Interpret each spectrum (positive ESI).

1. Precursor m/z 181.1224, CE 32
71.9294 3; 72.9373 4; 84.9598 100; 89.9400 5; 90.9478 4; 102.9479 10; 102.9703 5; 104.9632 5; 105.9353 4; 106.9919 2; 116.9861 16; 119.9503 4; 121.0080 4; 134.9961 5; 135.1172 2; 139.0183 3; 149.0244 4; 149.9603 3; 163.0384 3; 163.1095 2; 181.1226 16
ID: Tentative composition C11H17O2+. This spectrum alone may not be enough to confirm it. Some main peaks are unassigned, so the spectrum may be mixed. The spectrum may be mixed. Retention 10.4 min.

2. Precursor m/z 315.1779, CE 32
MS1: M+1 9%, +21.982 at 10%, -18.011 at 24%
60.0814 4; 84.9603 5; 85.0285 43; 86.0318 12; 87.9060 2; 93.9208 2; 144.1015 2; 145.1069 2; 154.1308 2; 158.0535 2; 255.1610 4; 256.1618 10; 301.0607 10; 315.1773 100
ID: Tentative composition C20H25O3+. The selected precursor is its M+2 isotope peak. Retention 10.6 min.

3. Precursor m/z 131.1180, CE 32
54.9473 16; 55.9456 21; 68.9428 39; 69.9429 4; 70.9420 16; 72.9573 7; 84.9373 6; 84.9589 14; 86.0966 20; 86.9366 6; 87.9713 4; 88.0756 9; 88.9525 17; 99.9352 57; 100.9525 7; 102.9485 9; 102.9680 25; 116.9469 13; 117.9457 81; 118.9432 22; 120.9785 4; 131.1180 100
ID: Likely inorganic or metal-containing ion. The spectrum may be mixed. Retention 10.6 min.

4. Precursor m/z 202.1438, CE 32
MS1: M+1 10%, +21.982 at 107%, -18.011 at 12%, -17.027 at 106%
56.9652 3; 60.0340 2; 84.9597 11; 99.0803 3; 100.0844 4; 100.9910 3; 109.9608 4; 114.1278 100 C7H16N+ (C3H4O3 lost); 155.9671 6; 156.0414 5; 156.1389 21 C9H18NO+ (CH2O2 lost); 160.0148 7; 160.1336 21 C8H18NO2+ (C2H2O lost); 173.0477 6; 174.0521 34; 189.0026 3; 192.0628 9
ID: Tentative composition C10H20NO3+. This spectrum alone may not be enough to confirm it. Retention 10.4 min.
Ranked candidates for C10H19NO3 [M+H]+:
- N-Acetylaminooctanoic acid, CCCCCCC(NC(C)=O)C(=O)O, p=52%
- none of these, p=48%

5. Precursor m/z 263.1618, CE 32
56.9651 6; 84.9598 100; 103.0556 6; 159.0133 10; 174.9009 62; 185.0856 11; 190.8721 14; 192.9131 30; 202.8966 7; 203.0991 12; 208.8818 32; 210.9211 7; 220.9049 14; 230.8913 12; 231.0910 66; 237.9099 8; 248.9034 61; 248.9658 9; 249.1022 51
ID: Likely inorganic or metal-containing ion. A better scan would help confirm this. The spectrum may be mixed. Retention 10.5 min.

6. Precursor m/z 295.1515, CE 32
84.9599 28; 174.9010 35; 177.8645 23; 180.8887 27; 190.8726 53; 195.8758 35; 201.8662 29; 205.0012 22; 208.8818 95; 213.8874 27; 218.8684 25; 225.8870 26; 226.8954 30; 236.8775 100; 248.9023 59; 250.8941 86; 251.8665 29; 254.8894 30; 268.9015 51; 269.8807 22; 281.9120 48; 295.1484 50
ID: Likely inorganic or metal-containing ion. The spectrum may be mixed. Retention 10.5 min.

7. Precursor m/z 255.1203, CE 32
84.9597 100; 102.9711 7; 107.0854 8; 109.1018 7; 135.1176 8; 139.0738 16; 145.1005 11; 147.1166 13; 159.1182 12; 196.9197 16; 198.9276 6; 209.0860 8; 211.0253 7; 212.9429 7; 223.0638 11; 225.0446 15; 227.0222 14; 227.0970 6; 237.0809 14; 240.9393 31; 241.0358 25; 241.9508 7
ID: Tentative composition C11H20NaO5+. Another ion of the same compound would help confirm this. Some main peaks are unassigned, so the spectrum may be mixed. The spectrum may be mixed. Retention 10.5 min.

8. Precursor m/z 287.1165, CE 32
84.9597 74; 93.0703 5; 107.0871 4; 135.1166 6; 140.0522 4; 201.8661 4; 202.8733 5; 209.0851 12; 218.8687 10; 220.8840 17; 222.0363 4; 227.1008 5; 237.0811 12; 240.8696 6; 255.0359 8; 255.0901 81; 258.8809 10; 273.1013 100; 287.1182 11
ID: Mass differences fit CH4O to 255.0901. Fragments with one fitting formula: 135.1166 C10H15+. Retention 10.5 min.

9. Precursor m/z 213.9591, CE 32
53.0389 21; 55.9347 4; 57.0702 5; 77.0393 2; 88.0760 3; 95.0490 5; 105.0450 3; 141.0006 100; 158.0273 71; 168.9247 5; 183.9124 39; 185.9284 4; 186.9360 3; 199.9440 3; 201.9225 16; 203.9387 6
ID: Reads as iron adduct ion (FeC6H7N2OCl+). Retention 10.5 min.

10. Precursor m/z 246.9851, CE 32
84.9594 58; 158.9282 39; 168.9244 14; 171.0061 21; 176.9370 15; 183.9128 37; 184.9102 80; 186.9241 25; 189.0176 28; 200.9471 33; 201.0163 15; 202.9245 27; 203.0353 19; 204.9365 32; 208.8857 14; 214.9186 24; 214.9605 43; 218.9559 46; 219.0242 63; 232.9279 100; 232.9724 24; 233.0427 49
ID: Likely inorganic or metal-containing ion. The spectrum may be mixed. Retention 10.5 min.

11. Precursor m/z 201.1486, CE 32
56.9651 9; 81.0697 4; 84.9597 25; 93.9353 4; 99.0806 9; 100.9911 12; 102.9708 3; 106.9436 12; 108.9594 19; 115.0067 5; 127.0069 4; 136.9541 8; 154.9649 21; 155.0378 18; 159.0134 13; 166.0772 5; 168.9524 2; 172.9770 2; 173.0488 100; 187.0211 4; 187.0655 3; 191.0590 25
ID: Tentative composition C11H21O3+. This spectrum alone may not be enough to confirm it. Some main peaks are unassigned, so the spectrum may be mixed. The spectrum may be mixed. Retention 10.5 min.

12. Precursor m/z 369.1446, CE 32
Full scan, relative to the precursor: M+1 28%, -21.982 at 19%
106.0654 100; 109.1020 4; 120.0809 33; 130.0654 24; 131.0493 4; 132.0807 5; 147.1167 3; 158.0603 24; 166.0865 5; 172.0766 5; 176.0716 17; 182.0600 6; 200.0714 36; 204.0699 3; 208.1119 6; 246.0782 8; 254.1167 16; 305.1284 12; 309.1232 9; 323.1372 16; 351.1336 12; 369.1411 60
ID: Mass differences fit H2O to 351.1336, CH2O2 + H2O to 305.1284. Fragments with one fitting formula: 130.0654 C9H8N+, 120.0809 C8H10N+, 106.0654 C7H8N+. Often a marker: 130.0654 (indole methylene), 120.0809 (phenylalanine immonium); isomers are possible. Retention 10.5 min.

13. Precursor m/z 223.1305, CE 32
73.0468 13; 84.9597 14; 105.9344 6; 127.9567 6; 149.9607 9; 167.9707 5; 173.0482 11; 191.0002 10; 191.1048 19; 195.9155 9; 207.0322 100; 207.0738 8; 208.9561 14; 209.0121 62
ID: Likely siloxane background ion. The spectrum may be mixed. Retention 10.5 min.

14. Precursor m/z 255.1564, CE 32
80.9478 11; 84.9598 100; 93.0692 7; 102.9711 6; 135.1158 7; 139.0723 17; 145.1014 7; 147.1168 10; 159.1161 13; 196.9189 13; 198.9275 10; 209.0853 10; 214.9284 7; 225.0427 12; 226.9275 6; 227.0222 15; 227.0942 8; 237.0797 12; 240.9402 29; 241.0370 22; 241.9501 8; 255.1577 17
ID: Not annotated. The spectrum may be mixed. Retention 10.5 min.

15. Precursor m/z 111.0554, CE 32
55.0546 7 C4H7+ (CN2O lost); 56.0497 4 C3H6N+ (C2HNO lost); 67.0548 4; 68.0495 7 C4H6N+ (HNCO lost); 69.0699 4; 70.0650 4; 78.9943 22; 82.0527 11; 83.0492 8; 83.0606 26 C4H7N2+ (CO lost); 93.0451 5 C5H5N2+ (H2O lost); 93.0703 8; 94.0294 5 C5H4NO+ (NH3 lost); 94.0652 5; 108.9403 4; 111.0558 100 precursor
ID: Ion C5H7N2O+, likely [M+H]+ of C5H6N2O; structure open. The spectrum may be mixed. Retention 10.5 min.
Ranked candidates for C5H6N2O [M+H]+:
- Imidazole-4-acetaldehyde, O=CCc1c[nH]cn1, p=44%
- none of these, p=56%

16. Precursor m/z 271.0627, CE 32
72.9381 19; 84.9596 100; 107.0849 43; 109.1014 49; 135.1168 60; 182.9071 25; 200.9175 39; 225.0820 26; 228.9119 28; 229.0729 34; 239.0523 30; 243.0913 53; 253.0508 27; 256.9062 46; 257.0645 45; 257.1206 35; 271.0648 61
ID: Fragments with one fitting formula: 135.1168 C10H15+, 109.1014 C8H13+. The spectrum may be mixed. Retention 10.5 min.

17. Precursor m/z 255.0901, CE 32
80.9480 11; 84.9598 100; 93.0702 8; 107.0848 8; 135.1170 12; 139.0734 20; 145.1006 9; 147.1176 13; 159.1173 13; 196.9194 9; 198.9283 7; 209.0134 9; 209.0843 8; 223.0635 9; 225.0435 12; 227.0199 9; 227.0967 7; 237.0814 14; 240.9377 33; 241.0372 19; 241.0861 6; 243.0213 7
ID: Fragments with one fitting formula: 135.1170 C10H15+, 93.0702 C7H9+. The spectrum may be mixed. Retention 10.5 min.

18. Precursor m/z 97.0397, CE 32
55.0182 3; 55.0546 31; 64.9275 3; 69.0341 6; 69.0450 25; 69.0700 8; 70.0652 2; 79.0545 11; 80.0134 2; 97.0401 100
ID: Ion formula C4H5N2O+; adduct and structure open. A better scan would help confirm this. The spectrum may be mixed. Retention 10.6 min.

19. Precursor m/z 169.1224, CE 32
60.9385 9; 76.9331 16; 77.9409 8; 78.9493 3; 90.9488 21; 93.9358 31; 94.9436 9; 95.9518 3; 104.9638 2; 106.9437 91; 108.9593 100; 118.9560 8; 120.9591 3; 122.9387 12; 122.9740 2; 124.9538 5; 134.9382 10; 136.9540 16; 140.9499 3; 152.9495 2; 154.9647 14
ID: Ion C10H17O2+, likely [M+H]+ of C10H16O2; structure open. Some main peaks are unassigned, so the spectrum may be mixed. The spectrum may be mixed. Retention 10.5 min.

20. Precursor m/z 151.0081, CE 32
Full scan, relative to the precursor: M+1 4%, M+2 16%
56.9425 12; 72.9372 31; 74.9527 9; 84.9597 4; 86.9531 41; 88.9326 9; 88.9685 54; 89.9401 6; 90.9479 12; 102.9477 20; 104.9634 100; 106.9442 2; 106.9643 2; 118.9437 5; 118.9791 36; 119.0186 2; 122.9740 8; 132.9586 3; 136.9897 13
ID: Likely inorganic or metal-containing ion. Retention 10.5 min.

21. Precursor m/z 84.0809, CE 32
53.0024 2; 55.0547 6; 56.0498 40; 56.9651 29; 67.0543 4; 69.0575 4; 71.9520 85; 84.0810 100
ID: Ion formula C5H10N+; adduct and structure open. The spectrum may be mixed. Retention 10.5 min.

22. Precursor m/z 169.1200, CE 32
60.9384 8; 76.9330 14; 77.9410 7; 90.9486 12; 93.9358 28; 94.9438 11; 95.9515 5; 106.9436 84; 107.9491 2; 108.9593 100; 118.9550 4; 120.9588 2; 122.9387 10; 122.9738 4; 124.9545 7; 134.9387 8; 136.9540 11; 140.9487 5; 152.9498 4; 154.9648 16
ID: Likely inorganic or metal-containing ion. The spectrum may be mixed. Retention 10.5 min.

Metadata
Species: Homo sapiens
Acquired on: Thermo Q Exactive HF-X Orbitrap
Material: NIST SRM 1950 blood plasma
Run type: standard
Sample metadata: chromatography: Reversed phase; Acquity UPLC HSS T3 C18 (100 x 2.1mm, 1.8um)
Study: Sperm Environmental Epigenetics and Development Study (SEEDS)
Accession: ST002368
